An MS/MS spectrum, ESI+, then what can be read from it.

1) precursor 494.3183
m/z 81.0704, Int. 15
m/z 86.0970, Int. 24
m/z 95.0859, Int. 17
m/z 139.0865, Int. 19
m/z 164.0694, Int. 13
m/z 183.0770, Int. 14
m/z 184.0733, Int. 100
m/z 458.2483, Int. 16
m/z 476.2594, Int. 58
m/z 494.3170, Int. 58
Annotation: Low-mass fragments fit 139.0865 C7H11N2O+, 95.0859 C7H11+, 86.0970 C5H12N+, 81.0704 C6H9+. Elutes at 705 s.

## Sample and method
Sample origin: Streptomyces clavuligerus
Strain: ATCC 27064
Project: Streptomyces clavuligerus Lab
